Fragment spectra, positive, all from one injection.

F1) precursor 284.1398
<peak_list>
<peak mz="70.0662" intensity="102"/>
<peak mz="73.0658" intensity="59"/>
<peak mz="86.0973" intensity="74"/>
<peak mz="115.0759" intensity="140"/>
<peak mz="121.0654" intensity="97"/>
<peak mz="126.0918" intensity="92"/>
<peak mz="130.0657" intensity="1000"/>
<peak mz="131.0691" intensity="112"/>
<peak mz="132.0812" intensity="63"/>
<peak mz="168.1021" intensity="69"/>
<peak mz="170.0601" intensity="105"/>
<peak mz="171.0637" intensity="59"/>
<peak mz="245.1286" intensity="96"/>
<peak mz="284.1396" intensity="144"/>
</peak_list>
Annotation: Tentatively cyclo(L-Trp-L-Pro), O=C1NC(Cc2c[nH]c3ccccc23)C(=O)N2CCCC12 or a related isomer (C16H17N3O2, [M+H]+). A better scan would help confirm this. Confidence 0.50. RT 280 s.
Peak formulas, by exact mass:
- 70.0662: C4H8N+
- 73.0658: C4H9O+
- 86.0973: C5H12N+
- 115.0759: C6H11O2+
- 121.0654: C8H9O+
- 126.0918: C7H12NO+
- 130.0657: C9H8N+
- 132.0812: C9H10N+
- 168.1021: C9H14NO2+
- 170.0601: C11H8NO+
- 245.1286: C14H17N2O2+ (C2HN lost)
- 284.1396: C16H18N3O2+ (precursor)
Chance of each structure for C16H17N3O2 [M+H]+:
- cyclo(L-Trp-L-Pro), O=C1NC(Cc2c[nH]c3ccccc23)C(=O)N2CCCC12: 0.50
- something else: 0.50

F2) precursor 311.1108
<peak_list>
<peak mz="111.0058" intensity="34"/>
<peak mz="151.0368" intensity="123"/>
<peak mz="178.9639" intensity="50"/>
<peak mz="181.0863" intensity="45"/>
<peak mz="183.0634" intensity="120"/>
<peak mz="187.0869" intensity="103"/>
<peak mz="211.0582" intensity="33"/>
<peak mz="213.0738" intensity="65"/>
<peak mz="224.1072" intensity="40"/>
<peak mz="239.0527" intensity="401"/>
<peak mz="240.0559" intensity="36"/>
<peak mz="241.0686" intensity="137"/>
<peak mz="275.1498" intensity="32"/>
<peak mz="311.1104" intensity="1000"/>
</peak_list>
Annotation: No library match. No confident formula. RT 281 s.

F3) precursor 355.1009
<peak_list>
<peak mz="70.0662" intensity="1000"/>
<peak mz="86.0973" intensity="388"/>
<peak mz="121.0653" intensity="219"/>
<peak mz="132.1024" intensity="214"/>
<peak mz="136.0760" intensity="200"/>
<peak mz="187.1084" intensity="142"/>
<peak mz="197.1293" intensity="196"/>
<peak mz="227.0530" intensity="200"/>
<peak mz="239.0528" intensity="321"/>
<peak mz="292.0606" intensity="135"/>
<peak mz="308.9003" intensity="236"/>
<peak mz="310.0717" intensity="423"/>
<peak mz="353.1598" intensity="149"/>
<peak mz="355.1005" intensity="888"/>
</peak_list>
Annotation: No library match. No confident formula. Low-mass fragments fit 136.0760 C8H10NO+, 132.1024 C6H14NO2+, 121.0653 C8H9O+, 86.0973 C5H12N+. Often a marker: 136.0760 (tyrosine immonium), 86.0973 (leucine or isoleucine immonium); isomers are possible. RT 282 s.

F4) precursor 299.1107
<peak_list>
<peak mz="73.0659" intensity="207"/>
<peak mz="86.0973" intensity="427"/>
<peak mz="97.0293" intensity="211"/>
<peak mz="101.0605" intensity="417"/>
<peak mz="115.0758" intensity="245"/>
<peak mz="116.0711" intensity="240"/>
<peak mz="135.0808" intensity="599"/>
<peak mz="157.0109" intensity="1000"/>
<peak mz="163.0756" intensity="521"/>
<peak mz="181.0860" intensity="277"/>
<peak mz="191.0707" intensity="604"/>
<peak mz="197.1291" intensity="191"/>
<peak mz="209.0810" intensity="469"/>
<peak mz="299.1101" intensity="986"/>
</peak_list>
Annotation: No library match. No confident formula. Low-mass fragments fit 135.0808 C9H11O+, 116.0711 C5H10NO2+, 115.0758 C6H11O2+, 101.0605 C5H9O2+, 97.0293 C5H5O2+, 86.0973 C5H12N+. Often a marker: 86.0973 (leucine or isoleucine immonium); isomers are possible. RT 279 s.

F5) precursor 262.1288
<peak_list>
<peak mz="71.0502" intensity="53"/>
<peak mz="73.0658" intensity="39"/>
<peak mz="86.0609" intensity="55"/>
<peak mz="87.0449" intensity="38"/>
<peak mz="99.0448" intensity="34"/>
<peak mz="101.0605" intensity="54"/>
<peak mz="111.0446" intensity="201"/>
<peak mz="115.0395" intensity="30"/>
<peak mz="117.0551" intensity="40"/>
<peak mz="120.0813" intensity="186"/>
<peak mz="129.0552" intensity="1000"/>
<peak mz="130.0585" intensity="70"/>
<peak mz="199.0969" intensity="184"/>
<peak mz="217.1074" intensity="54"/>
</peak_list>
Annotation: Ion C11H20NO6+, likely [M+NH4]+ of C11H16O6; structure open. Confidence 0.75. RT 287 s.
Peak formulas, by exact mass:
- 71.0502: C4H7O+
- 101.0605: C5H9O2+
- 111.0446: C6H7O2+
- 117.0551: C5H9O3+
- 129.0552: C6H9O3+
- 199.0969: C10H15O4+ (CH5NO2 lost)
- 217.1074: C10H17O5+ (CH3NO lost)

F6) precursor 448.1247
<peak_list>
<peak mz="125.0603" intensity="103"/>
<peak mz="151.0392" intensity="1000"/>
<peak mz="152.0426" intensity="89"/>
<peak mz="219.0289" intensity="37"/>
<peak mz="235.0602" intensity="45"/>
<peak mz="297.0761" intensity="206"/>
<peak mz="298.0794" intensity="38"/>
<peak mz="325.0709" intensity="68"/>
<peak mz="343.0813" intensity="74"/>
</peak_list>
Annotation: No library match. No confident formula. Low-mass fragments fit 125.0603 C7H9O2+. RT 288 s.

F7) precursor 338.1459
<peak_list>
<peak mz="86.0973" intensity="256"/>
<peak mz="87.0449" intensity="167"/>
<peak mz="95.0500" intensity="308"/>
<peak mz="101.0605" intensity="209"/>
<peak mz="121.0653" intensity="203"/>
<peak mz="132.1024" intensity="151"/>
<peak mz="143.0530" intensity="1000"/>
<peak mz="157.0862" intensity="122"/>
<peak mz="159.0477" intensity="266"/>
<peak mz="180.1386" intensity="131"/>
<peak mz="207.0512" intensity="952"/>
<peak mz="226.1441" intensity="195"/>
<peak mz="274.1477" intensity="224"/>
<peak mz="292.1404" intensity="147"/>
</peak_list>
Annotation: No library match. Tentative formulas, best first: C14H28NO4S2+ (87% of fragment height). The first would be C14H27NO4S2 as [M+H]+. If C14H28NO4S2+: main product ions: 292.1404 C13H26NO2S2+, 274.1477 C13H24NO3S+, 226.1441 C12H20NO3+, 207.0512 C8H15O2S2+, 180.1386 C11H18NO+, 159.0477 C7H11O2S+, 157.0862 C8H13O3+, 143.0530 C7H11OS+, 132.1024 C6H14NO2+, 121.0653 C8H9O+, 101.0605 C5H9O2+, 95.0500 C6H7O+, 87.0449 C4H7O2+, 86.0973 C5H12N+. Precursor loses CH2O2 to 292.1404. RT 281 s.

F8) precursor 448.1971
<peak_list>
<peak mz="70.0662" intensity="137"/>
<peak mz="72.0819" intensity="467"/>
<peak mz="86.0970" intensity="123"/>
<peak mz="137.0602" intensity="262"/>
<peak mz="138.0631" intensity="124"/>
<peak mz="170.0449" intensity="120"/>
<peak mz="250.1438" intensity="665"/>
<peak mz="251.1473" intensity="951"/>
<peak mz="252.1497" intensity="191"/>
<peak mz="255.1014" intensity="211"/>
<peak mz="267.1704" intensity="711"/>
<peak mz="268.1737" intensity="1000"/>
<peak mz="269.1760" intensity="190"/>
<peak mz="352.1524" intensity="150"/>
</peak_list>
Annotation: Ion formula C23H30NO8+; adduct and structure open. A better scan would help confirm this. RT 280 s.

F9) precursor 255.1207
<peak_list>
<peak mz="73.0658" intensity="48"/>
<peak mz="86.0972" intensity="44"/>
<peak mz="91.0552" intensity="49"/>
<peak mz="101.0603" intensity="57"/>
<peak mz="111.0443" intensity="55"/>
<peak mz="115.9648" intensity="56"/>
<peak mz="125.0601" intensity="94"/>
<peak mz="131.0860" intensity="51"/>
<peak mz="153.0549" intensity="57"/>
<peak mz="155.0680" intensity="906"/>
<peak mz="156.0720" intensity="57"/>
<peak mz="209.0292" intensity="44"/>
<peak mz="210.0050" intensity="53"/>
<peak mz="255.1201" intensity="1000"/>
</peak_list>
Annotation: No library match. No confident formula. Low-mass fragments fit 131.0860 C10H11+, 101.0603 C5H9O2+, 91.0552 C7H7+, 73.0658 C4H9O+. RT 288 s.

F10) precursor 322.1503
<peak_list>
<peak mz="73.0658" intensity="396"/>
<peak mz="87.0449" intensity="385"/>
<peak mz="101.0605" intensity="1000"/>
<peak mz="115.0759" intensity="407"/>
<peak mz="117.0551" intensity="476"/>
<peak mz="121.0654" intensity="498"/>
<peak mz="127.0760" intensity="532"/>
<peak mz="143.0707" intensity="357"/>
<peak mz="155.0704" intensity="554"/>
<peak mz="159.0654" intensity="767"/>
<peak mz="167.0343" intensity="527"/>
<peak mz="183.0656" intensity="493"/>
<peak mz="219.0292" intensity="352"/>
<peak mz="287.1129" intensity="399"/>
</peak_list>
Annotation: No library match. Tentative formulas, best first: C13H24NO8+ (73% of fragment height). Low-mass fragments fit 143.0707 C7H11O3+, 127.0760 C7H11O2+, 121.0654 C8H9O+, 117.0551 C5H9O3+, 115.0759 C6H11O2+, 101.0605 C5H9O2+, 87.0449 C4H7O2+. RT 281 s.

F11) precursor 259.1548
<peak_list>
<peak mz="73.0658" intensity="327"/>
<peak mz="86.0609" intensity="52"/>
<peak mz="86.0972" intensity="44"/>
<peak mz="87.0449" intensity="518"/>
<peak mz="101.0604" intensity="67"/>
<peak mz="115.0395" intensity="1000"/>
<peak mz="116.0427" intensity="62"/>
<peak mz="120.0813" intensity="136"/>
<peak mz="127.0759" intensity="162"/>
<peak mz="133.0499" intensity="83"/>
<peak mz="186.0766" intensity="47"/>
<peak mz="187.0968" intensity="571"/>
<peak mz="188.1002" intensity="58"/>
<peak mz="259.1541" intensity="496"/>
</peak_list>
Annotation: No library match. Tentative formulas, best first: C13H23O5+ (62% of fragment height). Low-mass fragments fit 127.0759 C7H11O2+, 120.0813 C8H10N+, 115.0395 C5H7O3+, 101.0604 C5H9O2+, 87.0449 C4H7O2+, 86.0609 C4H8NO+. RT 282 s.

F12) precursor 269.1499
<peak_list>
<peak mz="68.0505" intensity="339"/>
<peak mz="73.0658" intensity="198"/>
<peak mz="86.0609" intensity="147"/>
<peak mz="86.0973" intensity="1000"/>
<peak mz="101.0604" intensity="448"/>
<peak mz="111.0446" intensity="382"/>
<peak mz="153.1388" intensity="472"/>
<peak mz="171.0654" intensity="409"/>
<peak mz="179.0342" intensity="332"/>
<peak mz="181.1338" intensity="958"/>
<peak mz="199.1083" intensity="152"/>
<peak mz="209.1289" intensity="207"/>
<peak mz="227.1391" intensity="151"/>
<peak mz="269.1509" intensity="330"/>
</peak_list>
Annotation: Ion C13H21N2O4+, likely [M+H]+ of C13H20N2O4; structure open. Confidence 0.76. RT 283 s.
Peak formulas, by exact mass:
- 68.0505: C4H6N+
- 73.0658: C4H9O+
- 86.0609: C4H8NO+
- 86.0973: C5H12N+
- 101.0604: C5H9O2+
- 111.0446: C6H7O2+
- 153.1388: C9H17N2+
- 171.0654: C8H11O4+ (C5H10N2 lost)
- 181.1338: C10H17N2O+ (C3H4O3 lost)
- 199.1083: C9H15N2O3+ (C4H6O lost)
- 209.1289: C11H17N2O2+ (C2H4O2 lost)
- 227.1391: C11H19N2O3+ (C2H2O lost)
- 269.1509: C13H21N2O4+ (precursor)

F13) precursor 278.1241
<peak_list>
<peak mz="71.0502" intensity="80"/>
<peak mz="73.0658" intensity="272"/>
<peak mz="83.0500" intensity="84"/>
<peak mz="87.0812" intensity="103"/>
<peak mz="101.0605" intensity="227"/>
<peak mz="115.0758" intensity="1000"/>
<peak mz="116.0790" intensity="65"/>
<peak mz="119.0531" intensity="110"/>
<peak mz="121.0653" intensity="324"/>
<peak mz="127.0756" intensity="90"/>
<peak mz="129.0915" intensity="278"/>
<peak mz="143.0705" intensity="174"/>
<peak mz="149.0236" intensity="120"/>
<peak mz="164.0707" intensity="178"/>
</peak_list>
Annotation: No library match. Tentative formulas, best first: C11H20NO7+ (72% of fragment height); C12H24NO2S2+ (60% of fragment height). Low-mass fragments fit 129.0915 C7H13O2+, 127.0756 C7H11O2+, 115.0758 C6H11O2+, 101.0605 C5H9O2+, 87.0812 C5H11O+, 83.0500 C5H7O+. RT 282 s.

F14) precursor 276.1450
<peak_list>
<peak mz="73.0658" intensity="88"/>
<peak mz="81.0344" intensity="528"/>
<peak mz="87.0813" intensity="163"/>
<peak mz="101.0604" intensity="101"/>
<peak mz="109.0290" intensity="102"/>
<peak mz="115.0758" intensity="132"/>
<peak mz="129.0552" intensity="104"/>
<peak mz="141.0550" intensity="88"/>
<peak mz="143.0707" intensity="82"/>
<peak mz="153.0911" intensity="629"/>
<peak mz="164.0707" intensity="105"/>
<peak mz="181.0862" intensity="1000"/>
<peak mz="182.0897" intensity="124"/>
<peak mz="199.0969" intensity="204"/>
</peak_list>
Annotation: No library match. Tentative formulas, best first: C12H22NO6+ (82% of fragment height). Low-mass fragments fit 143.0707 C7H11O3+, 141.0550 C7H9O3+, 129.0552 C6H9O3+, 115.0758 C6H11O2+, 101.0604 C5H9O2+, 87.0813 C5H11O+, 81.0344 C5H5O+. RT 286 s.

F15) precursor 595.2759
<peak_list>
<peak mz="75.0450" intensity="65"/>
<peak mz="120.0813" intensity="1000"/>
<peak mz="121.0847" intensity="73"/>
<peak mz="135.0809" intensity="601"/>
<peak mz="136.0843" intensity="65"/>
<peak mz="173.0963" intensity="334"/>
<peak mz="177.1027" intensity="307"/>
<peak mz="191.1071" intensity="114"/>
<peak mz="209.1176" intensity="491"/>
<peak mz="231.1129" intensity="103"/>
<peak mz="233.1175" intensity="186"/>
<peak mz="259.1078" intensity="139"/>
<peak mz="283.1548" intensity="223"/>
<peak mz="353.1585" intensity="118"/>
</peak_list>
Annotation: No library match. No confident formula. Low-mass fragments fit 135.0809 C9H11O+, 120.0813 C8H10N+, 75.0450 C3H7O2+. Often a marker: 120.0813 (phenylalanine immonium); isomers are possible. RT 288 s.

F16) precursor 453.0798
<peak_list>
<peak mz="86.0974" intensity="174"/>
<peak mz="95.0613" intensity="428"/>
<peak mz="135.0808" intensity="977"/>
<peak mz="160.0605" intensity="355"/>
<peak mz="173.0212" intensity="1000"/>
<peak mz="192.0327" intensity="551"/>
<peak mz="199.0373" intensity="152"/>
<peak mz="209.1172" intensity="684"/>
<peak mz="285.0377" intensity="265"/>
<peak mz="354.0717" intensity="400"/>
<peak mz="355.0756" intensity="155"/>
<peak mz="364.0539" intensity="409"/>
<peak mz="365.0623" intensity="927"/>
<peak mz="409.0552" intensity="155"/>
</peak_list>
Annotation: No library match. No confident formula. Low-mass fragments fit 135.0808 C9H11O+, 95.0613 C5H7N2+, 86.0974 C5H12N+. Often a marker: 86.0974 (leucine or isoleucine immonium); isomers are possible. RT 288 s.

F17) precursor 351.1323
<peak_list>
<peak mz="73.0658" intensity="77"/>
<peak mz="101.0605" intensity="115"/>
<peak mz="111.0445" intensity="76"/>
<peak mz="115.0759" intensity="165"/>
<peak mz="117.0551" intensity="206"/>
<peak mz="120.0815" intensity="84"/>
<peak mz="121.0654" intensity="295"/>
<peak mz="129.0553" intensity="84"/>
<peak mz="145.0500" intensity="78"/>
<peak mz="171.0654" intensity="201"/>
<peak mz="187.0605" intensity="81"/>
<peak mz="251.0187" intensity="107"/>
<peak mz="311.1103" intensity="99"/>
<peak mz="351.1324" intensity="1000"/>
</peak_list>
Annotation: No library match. No confident formula. Low-mass fragments fit 129.0553 C6H9O3+, 121.0654 C8H9O+, 120.0815 C8H10N+, 117.0551 C5H9O3+, 115.0759 C6H11O2+, 111.0445 C6H7O2+, 101.0605 C5H9O2+, 73.0658 C4H9O+. Often a marker: 120.0815 (phenylalanine immonium); isomers are possible. RT 280 s.

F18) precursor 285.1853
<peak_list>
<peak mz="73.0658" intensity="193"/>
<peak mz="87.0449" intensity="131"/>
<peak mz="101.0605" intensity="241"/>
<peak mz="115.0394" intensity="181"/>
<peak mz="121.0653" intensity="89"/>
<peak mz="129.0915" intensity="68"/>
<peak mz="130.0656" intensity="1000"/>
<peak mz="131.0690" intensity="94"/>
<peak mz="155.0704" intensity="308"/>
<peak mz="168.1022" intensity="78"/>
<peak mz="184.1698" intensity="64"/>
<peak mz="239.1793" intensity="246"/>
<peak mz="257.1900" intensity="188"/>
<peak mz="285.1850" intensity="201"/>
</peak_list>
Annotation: Ion formula probably C19H25O2+. Another ion of the same compound would help confirm this. Some main peaks are unassigned, so the spectrum may be mixed. RT 284 s.

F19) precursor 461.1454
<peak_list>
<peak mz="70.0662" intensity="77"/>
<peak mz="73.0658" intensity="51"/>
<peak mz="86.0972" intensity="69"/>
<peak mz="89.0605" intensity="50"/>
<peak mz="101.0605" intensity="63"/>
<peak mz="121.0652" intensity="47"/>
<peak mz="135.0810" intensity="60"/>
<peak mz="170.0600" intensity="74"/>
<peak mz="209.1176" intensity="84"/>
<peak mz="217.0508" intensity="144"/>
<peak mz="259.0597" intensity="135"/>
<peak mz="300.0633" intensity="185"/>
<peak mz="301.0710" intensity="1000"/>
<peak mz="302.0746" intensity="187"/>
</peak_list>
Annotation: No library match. Tentative formulas, best first: C24H21N4O6+ (89% of fragment height). Low-mass fragments fit 135.0810 C9H11O+, 101.0605 C5H9O2+, 89.0605 C4H9O2+, 86.0972 C5H12N+, 73.0658 C4H9O+. RT 280 s.

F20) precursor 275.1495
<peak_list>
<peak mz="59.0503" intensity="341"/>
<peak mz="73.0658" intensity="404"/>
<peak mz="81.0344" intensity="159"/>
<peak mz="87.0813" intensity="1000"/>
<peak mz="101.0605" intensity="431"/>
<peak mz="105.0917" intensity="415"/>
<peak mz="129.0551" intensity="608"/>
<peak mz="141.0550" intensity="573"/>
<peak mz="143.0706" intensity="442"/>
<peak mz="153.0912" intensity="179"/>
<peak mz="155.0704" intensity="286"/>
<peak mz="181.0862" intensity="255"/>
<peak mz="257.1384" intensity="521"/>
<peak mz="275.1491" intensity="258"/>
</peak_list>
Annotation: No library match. No confident formula. Low-mass fragments fit 143.0706 C7H11O3+, 141.0550 C7H9O3+, 129.0551 C6H9O3+, 105.0917 C5H13O2+, 101.0605 C5H9O2+, 87.0813 C5H11O+, 81.0344 C5H5O+. RT 284 s.

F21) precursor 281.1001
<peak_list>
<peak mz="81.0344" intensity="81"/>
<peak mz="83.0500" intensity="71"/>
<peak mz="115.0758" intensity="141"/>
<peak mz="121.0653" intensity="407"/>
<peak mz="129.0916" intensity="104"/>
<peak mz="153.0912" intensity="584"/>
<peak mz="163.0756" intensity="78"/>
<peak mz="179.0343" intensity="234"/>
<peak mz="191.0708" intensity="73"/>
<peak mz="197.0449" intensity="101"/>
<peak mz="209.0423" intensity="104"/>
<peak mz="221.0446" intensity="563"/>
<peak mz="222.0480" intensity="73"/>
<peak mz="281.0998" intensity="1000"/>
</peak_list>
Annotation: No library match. No confident formula. Low-mass fragments fit 129.0916 C7H13O2+, 121.0653 C8H9O+, 115.0758 C6H11O2+, 83.0500 C5H7O+, 81.0344 C5H5O+. RT 285 s.

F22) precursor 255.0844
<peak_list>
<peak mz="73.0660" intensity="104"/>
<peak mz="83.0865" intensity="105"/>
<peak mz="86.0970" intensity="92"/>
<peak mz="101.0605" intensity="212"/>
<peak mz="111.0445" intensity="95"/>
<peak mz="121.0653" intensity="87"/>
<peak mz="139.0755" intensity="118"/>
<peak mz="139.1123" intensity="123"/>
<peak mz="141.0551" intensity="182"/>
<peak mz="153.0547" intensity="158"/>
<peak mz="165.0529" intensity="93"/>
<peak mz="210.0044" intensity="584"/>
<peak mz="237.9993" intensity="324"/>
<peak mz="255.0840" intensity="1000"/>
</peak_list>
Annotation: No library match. No confident formula. Low-mass fragments fit 141.0551 C7H9O3+, 111.0445 C6H7O2+, 101.0605 C5H9O2+, 83.0865 C6H11+. RT 285 s.

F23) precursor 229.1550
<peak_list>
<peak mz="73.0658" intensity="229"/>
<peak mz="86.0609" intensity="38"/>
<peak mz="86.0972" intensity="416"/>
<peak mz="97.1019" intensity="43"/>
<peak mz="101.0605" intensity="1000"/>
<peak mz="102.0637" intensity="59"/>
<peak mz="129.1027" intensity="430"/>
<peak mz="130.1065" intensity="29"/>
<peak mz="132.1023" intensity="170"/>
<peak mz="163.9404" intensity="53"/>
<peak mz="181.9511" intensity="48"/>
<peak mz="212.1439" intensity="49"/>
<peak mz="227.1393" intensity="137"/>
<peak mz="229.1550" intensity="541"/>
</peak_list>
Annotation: Ion formula probably C11H21N2O3+. Another ion of the same compound would help confirm this. Confidence 0.67. RT 287 s.
Peak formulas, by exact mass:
- 73.0658: C4H9O+
- 86.0972: C5H12N+
- 97.1019: C7H13+
- 101.0605: C5H9O2+
- 129.1027: C6H13N2O+
- 132.1023: C6H14NO2+ (C5H7NO lost)
- 229.1550: C11H21N2O3+ (precursor)

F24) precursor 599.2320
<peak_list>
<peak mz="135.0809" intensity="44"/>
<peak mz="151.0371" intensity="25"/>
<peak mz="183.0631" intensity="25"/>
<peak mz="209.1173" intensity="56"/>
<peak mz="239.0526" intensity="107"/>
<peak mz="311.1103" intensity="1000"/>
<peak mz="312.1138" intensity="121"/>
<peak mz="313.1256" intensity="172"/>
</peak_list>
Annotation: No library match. Tentative formulas, best first: C26H40NaO14+ (96% of fragment height). RT 280 s.

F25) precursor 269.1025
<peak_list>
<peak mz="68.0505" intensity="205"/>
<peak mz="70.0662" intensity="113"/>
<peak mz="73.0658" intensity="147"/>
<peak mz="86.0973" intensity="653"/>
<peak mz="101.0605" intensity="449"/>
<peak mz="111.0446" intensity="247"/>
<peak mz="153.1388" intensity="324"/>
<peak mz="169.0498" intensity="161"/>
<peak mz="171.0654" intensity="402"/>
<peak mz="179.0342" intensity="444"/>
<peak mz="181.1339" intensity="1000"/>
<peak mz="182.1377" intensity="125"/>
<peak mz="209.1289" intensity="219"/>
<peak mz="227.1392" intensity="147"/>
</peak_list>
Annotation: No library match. No confident formula. Low-mass fragments fit 111.0446 C6H7O2+, 101.0605 C5H9O2+, 86.0973 C5H12N+. Often a marker: 86.0973 (leucine or isoleucine immonium); isomers are possible. RT 282 s.

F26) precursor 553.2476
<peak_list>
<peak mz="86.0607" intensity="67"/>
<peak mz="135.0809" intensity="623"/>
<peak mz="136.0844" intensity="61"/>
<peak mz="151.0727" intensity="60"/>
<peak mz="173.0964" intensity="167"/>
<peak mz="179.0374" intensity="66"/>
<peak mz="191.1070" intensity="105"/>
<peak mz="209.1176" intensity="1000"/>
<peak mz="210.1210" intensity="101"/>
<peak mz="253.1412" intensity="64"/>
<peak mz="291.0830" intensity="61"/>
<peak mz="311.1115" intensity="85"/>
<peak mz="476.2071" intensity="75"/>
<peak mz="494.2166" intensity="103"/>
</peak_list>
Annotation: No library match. No confident formula. Low-mass fragments fit 135.0809 C9H11O+, 86.0607 C4H8NO+. RT 281 s.

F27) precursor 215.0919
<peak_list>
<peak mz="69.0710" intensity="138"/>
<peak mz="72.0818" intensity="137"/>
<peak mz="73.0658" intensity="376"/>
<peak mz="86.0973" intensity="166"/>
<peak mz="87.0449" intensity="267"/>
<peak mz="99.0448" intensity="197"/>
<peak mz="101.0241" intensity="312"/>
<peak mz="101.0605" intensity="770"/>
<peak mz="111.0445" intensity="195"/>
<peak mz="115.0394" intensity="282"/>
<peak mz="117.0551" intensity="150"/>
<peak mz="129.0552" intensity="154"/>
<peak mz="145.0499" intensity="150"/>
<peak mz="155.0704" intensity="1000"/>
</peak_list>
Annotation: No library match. No confident formula. Precursor loses C2H4O2 to 155.0704. Low-mass fragments fit 129.0552 C6H9O3+, 117.0551 C5H9O3+, 115.0394 C5H7O3+, 111.0445 C6H7O2+, 101.0605 C5H9O2+, 101.0241 C4H5O3+, 99.0448 C5H7O2+, 87.0449 C4H7O2+. RT 284 s.

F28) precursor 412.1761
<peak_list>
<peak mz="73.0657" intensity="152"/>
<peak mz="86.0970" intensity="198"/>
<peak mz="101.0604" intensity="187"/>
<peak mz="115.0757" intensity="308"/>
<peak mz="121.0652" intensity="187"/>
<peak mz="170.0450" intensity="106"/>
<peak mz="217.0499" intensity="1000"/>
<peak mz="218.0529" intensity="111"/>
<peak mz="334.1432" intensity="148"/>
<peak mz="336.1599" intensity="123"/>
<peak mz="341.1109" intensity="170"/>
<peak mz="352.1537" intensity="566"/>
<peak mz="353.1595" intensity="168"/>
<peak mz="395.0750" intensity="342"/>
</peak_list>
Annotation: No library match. No confident formula. Low-mass fragments fit 121.0652 C8H9O+, 115.0757 C6H11O2+, 101.0604 C5H9O2+, 86.0970 C5H12N+, 73.0657 C4H9O+. Often a marker: 86.0970 (leucine or isoleucine immonium); isomers are possible. RT 280 s.

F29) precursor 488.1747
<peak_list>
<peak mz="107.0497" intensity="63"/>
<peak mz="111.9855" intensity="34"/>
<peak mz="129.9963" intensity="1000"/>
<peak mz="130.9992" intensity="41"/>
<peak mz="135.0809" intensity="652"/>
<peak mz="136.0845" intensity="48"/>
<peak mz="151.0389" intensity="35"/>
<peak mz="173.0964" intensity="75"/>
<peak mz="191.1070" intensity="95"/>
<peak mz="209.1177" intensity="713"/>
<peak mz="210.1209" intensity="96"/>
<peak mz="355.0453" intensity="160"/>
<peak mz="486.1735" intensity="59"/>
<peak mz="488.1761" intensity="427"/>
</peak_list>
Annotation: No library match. No confident formula. Low-mass fragments fit 135.0809 C9H11O+, 107.0497 C7H7O+. RT 287 s.

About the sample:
Organism: Fusarium fujikuroi
Instrument: Q Exactive
Run details: treatment: conditioned medium of R. solanacearum GMI1000 (ralsolamycin producer); medium: low-nitrogen ICI medium (6 mM NH4NO3); material: culture extract
Title: Fusarium
Keywords: Co-Culture 10% ICI 100% ICI
Accession: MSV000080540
